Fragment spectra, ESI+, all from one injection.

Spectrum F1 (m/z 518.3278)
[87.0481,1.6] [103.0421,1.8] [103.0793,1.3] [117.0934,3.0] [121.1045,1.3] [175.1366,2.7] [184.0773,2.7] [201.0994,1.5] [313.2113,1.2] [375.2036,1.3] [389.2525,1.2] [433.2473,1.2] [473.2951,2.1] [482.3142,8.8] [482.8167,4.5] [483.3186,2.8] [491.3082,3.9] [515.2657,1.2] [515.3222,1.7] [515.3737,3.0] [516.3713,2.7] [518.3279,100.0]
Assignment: Tentative composition C26H49NO7P+. This scan alone may not settle the call. tR 424 s.

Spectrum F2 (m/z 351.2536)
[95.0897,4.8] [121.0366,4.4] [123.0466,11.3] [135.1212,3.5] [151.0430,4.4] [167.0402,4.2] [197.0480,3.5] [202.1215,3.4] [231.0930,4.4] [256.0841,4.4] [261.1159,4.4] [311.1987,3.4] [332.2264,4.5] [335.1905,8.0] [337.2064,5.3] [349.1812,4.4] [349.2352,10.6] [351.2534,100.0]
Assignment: Tentative composition C19H36NaO4+. This ion alone may not settle the call. tR 407 s.

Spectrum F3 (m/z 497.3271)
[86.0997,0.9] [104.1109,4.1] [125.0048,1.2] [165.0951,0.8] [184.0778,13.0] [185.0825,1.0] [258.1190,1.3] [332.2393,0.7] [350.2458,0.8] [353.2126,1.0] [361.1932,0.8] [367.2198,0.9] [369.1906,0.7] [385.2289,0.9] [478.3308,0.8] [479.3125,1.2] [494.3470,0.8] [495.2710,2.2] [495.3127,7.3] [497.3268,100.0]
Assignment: Tentative composition C29H46NaO5+. This scan alone may not settle the call. tR 415 s.

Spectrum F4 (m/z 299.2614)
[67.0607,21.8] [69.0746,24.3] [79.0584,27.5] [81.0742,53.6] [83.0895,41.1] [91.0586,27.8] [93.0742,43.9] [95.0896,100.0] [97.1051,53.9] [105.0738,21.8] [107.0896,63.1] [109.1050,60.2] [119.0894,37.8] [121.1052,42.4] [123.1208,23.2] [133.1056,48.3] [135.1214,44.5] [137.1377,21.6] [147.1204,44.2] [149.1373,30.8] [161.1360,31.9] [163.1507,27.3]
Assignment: Composition C18H35O3+; not identified further. This scan alone may not settle the call. Much of the strong signal is not assigned to this ion. tR 405 s.

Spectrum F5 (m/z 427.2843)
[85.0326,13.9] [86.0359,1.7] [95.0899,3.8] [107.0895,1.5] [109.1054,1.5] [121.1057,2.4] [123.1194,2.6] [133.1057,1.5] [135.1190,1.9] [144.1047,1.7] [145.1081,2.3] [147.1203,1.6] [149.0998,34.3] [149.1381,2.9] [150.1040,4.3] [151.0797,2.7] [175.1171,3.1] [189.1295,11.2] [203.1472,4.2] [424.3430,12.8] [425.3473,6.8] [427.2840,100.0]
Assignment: Composition C25H40NaO4+; not identified further. This ion alone may not settle the call. tR 402 s.

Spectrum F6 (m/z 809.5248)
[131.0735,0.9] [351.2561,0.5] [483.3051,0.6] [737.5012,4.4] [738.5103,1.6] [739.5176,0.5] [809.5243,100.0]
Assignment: Tentative composition C39H78NaO15+. This ion alone may not settle the call. Estimated probability 0.64. tR 395 s.
Peak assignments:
351.2561 = C21H35O4+
737.5012 = C36H74NaO13+
809.5243 = C39H78NaO15+ precursor

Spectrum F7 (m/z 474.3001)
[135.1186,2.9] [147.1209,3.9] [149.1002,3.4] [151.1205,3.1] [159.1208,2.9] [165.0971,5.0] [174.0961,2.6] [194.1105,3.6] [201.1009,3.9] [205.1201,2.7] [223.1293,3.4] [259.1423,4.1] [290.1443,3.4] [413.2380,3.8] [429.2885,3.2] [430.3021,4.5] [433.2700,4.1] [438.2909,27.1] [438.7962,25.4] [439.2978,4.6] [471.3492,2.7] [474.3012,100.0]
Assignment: Not annotated. tR 423 s.

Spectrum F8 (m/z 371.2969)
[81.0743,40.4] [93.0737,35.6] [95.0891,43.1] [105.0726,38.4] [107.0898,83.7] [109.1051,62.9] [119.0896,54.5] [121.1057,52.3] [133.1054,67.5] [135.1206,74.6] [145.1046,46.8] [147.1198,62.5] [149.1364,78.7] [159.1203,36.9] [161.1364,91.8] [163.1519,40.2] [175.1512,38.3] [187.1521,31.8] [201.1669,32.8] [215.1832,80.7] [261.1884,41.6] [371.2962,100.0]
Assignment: Tentative composition C25H39O2+. This scan alone may not settle the call. Much of the strong signal is not assigned to this ion. tR 420 s.

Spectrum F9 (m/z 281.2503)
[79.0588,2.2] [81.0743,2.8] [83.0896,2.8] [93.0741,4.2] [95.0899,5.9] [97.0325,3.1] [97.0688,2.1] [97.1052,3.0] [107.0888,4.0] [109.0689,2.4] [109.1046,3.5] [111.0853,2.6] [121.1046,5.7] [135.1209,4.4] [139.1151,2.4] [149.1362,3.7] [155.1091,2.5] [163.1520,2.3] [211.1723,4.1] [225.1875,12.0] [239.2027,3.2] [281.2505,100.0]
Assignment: Tentative composition C18H33O2+. tR 431 s.

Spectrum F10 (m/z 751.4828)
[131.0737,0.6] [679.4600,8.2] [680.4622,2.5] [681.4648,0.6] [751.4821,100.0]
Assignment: Tentative composition C36H72NaO14+. This ion alone may not settle the call. Estimated probability 0.74. tR 380 s.
Peak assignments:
679.4600 = C33H68NaO12+
751.4821 = C36H72NaO14+ precursor

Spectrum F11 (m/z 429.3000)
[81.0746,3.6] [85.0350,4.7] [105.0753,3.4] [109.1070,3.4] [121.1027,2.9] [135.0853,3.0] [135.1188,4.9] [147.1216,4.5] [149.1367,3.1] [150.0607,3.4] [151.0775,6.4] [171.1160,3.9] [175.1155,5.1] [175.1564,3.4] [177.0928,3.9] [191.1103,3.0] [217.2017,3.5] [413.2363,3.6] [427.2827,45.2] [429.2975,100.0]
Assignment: Tentative composition C25H42NaO4+. This scan alone may not settle the call. tR 420 s.

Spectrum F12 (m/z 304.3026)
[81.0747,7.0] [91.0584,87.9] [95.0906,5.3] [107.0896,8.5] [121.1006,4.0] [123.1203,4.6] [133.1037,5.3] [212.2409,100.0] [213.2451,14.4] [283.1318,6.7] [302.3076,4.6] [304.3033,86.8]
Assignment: Composition C21H38N+; not identified further. This scan alone may not settle the call. Much of the strong signal is not assigned to this ion. tR 388 s.

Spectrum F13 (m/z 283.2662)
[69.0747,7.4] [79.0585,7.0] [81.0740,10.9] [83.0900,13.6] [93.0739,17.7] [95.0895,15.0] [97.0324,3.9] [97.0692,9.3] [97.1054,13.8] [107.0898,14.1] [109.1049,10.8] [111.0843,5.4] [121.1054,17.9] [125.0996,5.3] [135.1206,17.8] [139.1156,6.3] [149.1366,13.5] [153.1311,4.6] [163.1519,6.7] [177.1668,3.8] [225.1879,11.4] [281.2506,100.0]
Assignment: Tentative composition C18H35O2+. Much of the strong signal is not assigned to this ion. tR 433 s.

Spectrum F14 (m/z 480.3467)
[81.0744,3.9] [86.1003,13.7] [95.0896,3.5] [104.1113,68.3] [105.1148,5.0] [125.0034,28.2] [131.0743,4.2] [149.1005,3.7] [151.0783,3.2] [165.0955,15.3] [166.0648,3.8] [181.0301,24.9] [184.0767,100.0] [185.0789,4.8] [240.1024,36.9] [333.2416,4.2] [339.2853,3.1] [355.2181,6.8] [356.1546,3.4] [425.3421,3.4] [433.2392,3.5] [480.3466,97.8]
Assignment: Composition C24H51NO6P+; not identified further. This scan alone may not settle the call. tR 409 s.

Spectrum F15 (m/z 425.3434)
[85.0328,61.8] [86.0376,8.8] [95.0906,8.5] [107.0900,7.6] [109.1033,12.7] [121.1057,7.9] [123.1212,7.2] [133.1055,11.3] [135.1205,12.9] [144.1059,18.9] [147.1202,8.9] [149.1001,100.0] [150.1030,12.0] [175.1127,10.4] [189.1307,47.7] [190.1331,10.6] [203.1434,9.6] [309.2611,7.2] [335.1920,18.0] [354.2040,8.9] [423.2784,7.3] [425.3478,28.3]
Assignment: Tentative composition C29H45O2+. Much of the strong signal is not assigned to this ion. tR 401 s.

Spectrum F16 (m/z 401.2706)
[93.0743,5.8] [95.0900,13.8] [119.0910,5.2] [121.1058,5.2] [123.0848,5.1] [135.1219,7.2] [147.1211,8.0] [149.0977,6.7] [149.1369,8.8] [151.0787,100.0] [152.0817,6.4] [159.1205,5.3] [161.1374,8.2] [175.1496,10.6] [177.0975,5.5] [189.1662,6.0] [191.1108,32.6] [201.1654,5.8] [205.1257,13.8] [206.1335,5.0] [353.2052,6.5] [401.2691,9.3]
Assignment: Tentative composition C25H37O4+. Much of the strong signal is not assigned to this ion. tR 428 s.

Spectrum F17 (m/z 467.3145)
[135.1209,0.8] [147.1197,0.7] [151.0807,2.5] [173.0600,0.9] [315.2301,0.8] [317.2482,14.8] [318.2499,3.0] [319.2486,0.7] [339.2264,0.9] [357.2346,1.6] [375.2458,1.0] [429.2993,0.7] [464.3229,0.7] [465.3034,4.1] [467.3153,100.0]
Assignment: Tentative composition C28H44NaO4+. This scan alone may not settle the call. Estimated probability 0.78. tR 432 s.
Peak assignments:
173.0600 = C11H9O2+
315.2301 = C19H32NaO2+
467.3153 = C28H44NaO4+ precursor

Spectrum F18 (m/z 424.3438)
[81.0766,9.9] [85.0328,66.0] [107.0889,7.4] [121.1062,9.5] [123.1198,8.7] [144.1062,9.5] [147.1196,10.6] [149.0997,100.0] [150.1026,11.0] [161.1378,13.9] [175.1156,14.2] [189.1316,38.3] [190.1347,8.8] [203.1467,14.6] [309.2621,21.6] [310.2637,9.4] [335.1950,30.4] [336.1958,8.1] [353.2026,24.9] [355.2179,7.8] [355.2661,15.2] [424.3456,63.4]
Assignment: Tentative composition C25H46NO4+. This scan alone may not settle the call. Much of the strong signal is not assigned to this ion. tR 402 s.

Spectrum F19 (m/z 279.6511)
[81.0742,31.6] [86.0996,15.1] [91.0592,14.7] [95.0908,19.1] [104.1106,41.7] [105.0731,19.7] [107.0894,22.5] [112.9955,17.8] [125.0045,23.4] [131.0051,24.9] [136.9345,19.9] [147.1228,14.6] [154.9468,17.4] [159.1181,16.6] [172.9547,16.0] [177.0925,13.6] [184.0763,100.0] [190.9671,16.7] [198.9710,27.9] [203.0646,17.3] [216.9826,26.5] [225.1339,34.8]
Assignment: No confident match or formula. tR 386 s.

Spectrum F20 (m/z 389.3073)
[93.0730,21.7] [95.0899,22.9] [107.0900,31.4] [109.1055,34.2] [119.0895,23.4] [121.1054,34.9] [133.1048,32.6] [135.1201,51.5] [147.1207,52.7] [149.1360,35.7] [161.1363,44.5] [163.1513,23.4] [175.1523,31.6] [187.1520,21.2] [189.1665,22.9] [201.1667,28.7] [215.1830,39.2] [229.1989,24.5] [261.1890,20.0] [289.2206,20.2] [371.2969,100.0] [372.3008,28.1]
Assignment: Composition C25H41O3+; not identified further. This scan alone may not settle the call. Much of the strong signal is not assigned to this ion. tR 420 s.

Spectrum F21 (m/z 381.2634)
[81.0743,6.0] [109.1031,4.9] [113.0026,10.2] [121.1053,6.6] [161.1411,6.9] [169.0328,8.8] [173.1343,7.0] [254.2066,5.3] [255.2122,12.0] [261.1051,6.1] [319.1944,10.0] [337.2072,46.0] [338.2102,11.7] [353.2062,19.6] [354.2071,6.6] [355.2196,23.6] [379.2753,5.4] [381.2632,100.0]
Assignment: No confident match or formula. tR 421 s.

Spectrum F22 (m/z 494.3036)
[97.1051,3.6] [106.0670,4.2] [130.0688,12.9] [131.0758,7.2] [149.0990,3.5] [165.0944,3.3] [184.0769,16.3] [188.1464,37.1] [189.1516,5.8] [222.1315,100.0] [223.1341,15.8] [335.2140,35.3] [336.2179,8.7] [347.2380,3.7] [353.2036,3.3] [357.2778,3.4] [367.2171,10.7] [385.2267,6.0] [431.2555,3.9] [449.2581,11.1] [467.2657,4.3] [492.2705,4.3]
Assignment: Likely formula C29H39N3O4 ([M+H]+, ion C29H40N3O4+). Much of the strong signal is not assigned to this ion. tR 389 s.

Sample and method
Source: Mus musculus
Instrument: impact
Health: Chagas disease (infected)
Extract: 50% methanol
Method: LC-MS C18 positive ESI, maXis Impact
Infection phase: post
Latitude and longitude as deposited: 32.84 N, 117.26 W
Time: day 17 post-infection
Material: feces
Treatment: Trypanosoma cruzi infection (CL+Luc)
Accession: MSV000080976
